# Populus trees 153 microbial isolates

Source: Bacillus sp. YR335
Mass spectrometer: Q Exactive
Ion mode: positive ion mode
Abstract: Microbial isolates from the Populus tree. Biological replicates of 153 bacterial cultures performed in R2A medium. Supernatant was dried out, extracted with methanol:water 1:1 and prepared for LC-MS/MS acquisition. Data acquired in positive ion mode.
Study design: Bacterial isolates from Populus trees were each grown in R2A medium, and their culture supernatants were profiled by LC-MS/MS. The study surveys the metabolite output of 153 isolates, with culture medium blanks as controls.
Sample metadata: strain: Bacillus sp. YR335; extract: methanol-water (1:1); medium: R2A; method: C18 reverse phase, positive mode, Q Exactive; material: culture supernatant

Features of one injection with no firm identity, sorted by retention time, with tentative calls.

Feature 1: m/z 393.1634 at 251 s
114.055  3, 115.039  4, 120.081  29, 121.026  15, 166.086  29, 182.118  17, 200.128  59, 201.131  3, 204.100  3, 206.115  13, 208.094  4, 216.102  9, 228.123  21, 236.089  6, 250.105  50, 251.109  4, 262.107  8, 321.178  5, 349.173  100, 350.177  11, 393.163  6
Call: Ion formula probably C17H26N2NaO7+. Another ion of the same compound would help confirm this. Confidence 0.68.
Peaks: 393.163 C17H26N2NaO7+ precursor; 349.173 C16H26N2NaO5+ (loss of CO2); 321.178 C15H26N2NaO4+ (loss of C2O3); 262.107 C14H16NO4+; 250.105 C11H17NNaO4+; 236.089 C10H15NNaO4+; 228.123 C11H18NO4+; 216.102 C13H14NO2+; 208.094 C9H15NNaO3+; 206.115 C10H17NNaO2+; 200.128 C10H18NO3+; 182.118 C10H16NO2+; 166.086 C9H12NO2+; 121.026 C5H6NaO2+; 115.039 C5H7O3+

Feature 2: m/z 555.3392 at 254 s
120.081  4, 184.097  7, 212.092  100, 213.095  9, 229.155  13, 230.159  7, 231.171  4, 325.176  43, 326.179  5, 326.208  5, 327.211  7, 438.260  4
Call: Ion C27H47N4O8+, likely [M+H]+ of C27H46N4O8; structure open. Confidence 0.72.
Peaks: 326.208 C16H28N3O4+; 325.176 C16H25N2O5+; 231.171 C11H23N2O3+; 229.155 C11H21N2O3+; 212.092 C10H14NO4+; 184.097 C9H14NO3+

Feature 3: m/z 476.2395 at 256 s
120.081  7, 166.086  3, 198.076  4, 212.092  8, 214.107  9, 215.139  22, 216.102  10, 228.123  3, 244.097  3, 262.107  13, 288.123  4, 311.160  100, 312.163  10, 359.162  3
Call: Ion formula probably C24H34N3O7+. Confidence 0.55.
Peaks: 311.160 C15H23N2O5+; 262.107 C14H16NO4+; 216.102 C13H14NO2+; 215.139 C10H19N2O3+; 214.107 C10H16NO4+; 212.092 C10H14NO4+

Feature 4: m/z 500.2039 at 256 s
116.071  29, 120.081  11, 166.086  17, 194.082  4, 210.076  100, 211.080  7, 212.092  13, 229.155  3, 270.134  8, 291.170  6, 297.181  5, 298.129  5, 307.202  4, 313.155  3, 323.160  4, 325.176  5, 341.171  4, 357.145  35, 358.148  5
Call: Ion formula probably C28H31NNaO6+. Another ion of the same compound would help confirm this. Confidence 0.53.
Peaks: 298.129 C14H20NO6+; 270.134 C13H20NO5+; 212.092 C10H14NO4+; 210.076 C10H12NO4+; 166.086 C9H12NO2+; 116.071 C5H10NO2+

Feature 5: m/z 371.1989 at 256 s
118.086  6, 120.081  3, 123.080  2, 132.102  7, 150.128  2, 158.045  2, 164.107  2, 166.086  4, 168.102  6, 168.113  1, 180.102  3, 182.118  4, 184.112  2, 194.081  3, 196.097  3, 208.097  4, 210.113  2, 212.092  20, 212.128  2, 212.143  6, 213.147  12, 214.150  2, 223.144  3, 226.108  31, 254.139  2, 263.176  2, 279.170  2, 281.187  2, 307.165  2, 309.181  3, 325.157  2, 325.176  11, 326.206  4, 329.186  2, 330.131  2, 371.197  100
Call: Low-mass fragments fit 164.107 C10H14NO+, 158.045 C6H8NO4+, 150.128 C10H16N+, 132.102 C6H14NO2+, 123.080 C8H11O+, 118.086 C5H12NO2+.

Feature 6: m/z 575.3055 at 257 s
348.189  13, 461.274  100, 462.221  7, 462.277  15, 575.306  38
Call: Ion C27H44N4NaO8+, likely [M+Na]+ of C27H44N4O8; structure open. Likely class: Polypeptides. Another ion of the same compound would help confirm this. Confidence 0.90.
Peaks: 575.306 C27H44N4NaO8+ precursor; 462.221 C21H33N3NaO7+; 461.274 C22H38N4NaO5+; 348.189 C16H27N3NaO4+

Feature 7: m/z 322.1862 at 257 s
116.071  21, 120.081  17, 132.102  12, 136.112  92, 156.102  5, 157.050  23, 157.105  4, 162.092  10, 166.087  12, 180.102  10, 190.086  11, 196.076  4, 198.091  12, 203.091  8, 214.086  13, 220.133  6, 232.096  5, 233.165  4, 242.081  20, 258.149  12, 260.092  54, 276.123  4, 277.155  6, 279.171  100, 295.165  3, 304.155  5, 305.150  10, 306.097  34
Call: Ion formula C14H28NO7+; adduct and structure open. A better scan would help confirm this. Some main peaks are unassigned, so the spectrum may be mixed.

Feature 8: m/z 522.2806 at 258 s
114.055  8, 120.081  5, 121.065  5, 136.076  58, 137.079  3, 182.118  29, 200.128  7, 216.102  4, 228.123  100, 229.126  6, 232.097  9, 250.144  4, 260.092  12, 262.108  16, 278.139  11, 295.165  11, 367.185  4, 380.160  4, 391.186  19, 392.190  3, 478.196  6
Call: Ion C26H40N3O8+, likely [M+H]+ of C26H39N3O8; structure open. Confidence 0.88.
Peaks: 391.186 C20H27N2O6+; 295.165 C15H23N2O4+; 278.139 C15H20NO4+; 262.108 C14H16NO4+; 260.092 C14H14NO4+; 250.144 C14H20NO3+; 232.097 C13H14NO3+; 228.123 C11H18NO4+; 200.128 C10H18NO3+; 182.118 C10H16NO2+; 136.076 C8H10NO+; 121.065 C8H9O+; 114.055 C5H8NO2+

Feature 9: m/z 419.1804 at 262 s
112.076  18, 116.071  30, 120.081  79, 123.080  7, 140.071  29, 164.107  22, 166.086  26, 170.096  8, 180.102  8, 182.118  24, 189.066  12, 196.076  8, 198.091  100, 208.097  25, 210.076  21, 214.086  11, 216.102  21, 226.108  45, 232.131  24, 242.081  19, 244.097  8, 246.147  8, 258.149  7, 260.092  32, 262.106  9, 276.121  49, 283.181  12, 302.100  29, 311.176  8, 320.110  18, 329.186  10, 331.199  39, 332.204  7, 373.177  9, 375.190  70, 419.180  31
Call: Ion C21H27N2O7+, likely [M+H]+ of C21H26N2O7; structure open. Confidence 0.74.
Peaks: 419.180 C21H27N2O7+ precursor; 373.177 C20H25N2O5+ (loss of CH2O2); 329.186 C19H25N2O3+ (loss of C2H2O4); 311.176 C19H23N2O2+; 283.181 C18H23N2O+; 260.092 C14H14NO4+; 258.149 C16H20NO2+; 244.097 C14H14NO3+; 242.081 C14H12NO3+; 226.108 C11H16NO4+; 216.102 C13H14NO2+; 214.086 C13H12NO2+; 210.076 C10H12NO4+; 208.097 C11H14NO3+; 198.091 C13H12NO+; 196.076 C13H10NO+; 189.066 C10H9N2O2+; 182.118 C10H16NO2+; 180.102 C10H14NO2+; 170.096 C12H12N+; 166.086 C9H12NO2+; 164.107 C10H14NO+; 140.071 C7H10NO2+; 123.080 C8H11O+; 116.071 C5H10NO2+; 112.076 C6H10NO+

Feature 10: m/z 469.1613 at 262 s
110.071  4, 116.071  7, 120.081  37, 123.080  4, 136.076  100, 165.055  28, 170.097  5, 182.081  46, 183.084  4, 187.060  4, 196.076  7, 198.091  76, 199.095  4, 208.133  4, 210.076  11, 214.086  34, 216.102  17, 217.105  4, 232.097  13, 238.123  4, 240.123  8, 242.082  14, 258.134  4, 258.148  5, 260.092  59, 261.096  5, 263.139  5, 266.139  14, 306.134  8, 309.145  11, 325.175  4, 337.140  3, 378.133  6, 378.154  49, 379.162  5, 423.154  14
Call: Ion formula probably C24H25N2O8+. Confidence 0.65.
Peaks: 423.154 C23H23N2O6+ (loss of CH2O2); 378.133 C22H20NO5+ (loss of C2H5NO3); 306.134 C16H20NO5+; 266.139 C14H20NO4+; 263.139 C14H19N2O3+; 260.092 C14H14NO4+; 242.082 C14H12NO3+; 240.123 C12H18NO4+; 232.097 C13H14NO3+; 216.102 C13H14NO2+; 214.086 C13H12NO2+; 210.076 C10H12NO4+; 198.091 C13H12NO+; 196.076 C13H10NO+; 182.081 C9H12NO3+; 170.097 C12H12N+; 165.055 C9H9O3+; 136.076 C8H10NO+; 116.071 C5H10NO2+

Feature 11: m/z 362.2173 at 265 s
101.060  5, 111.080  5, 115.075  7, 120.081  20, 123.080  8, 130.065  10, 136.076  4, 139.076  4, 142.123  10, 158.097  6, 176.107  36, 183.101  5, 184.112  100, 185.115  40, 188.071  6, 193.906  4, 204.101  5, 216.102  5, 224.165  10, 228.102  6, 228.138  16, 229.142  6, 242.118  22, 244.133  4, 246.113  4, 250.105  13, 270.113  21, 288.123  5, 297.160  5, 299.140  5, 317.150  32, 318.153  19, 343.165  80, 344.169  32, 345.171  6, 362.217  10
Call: Ion formula probably C17H32NO7+. A better scan would help confirm this.

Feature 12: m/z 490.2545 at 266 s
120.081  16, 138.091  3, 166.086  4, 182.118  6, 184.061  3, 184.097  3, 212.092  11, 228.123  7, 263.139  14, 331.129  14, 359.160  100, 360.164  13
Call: Ion C25H36N3O7+, likely [M+H]+ of C25H35N3O7; structure open. Confidence 0.88.
Peaks: 359.160 C19H23N2O5+; 331.129 C17H19N2O5+; 263.139 C14H19N2O3+; 228.123 C11H18NO4+; 212.092 C10H14NO4+; 182.118 C10H16NO2+; 166.086 C9H12NO2+

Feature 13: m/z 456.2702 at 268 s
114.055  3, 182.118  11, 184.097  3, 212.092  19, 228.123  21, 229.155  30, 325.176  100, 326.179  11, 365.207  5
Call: Ion C22H38N3O7+, likely [M+H]+ of C22H37N3O7; structure open. Likely class: Carboxylic acids and derivatives. Confidence 0.89.
Peaks: 365.207 C19H29N2O5+ (loss of C3H9NO2); 325.176 C16H25N2O5+; 229.155 C11H21N2O3+; 228.123 C11H18NO4+; 212.092 C10H14NO4+; 182.118 C10H16NO2+

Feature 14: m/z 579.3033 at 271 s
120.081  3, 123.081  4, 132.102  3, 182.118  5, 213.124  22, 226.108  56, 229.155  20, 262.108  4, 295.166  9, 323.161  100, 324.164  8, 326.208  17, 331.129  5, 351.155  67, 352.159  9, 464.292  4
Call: Ion C28H43N4O9+, likely [M+H]+ of C28H42N4O9; structure open. Confidence 0.77.
Peaks: 351.155 C17H23N2O6+; 331.129 C17H19N2O5+; 326.208 C16H28N3O4+; 323.161 C16H23N2O5+; 295.166 C15H23N2O4+; 229.155 C11H21N2O3+; 226.108 C11H16NO4+; 213.124 C10H17N2O3+; 182.118 C10H16NO2+

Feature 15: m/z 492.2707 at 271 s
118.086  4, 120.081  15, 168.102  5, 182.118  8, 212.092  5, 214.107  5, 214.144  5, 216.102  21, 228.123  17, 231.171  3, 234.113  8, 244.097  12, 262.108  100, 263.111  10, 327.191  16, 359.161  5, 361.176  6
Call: Candidate ion formulas, none certain: C25H38N3O7+ (score 0.42, explains 100%).
